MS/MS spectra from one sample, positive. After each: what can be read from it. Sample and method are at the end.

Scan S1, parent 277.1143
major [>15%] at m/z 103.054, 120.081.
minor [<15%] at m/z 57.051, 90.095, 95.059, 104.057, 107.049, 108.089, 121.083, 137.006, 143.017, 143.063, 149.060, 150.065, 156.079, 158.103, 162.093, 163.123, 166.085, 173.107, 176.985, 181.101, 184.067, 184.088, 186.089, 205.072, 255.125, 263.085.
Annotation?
Ranked ion formulas (unconfirmed): C13H17N4OS+ 0.19. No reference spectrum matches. It comes off at 18.9 min.

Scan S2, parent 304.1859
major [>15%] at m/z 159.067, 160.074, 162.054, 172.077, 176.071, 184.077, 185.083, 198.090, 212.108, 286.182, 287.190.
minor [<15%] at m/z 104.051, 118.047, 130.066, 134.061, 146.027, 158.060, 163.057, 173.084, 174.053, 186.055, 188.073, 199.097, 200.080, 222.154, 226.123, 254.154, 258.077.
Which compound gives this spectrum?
Small ions: 130.066 C9H8N+. No formula scored well. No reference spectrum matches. It comes off at 26.3 min.

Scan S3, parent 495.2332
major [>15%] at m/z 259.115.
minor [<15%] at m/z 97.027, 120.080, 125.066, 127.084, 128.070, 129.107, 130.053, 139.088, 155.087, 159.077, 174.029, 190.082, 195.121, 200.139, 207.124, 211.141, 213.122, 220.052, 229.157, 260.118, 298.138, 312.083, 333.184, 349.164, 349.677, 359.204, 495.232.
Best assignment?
Ranked ion formulas (unconfirmed): C19H35N4O11+ 0.08. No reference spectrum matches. It comes off at 17.3 min.

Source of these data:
Source: Pseudomonas aeruginosa
Instrument: maXis
Study design: Pseudomonas aeruginosa PAO1 and a phzF2 transposon mutant were profiled by LC-MS/MS to see how the insertion changes specialized metabolite production. Mutant cultures were also supplemented with individual compounds (e.g. phenazines, quorum sensing signals) to test rescue, and the design relates to interkingdom interactions.
Preparation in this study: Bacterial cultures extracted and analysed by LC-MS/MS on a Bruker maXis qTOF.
Strain: PAO1
Genotype: wild type
Title: Paeruginosa PAO1 - PhzF2 metabolomics
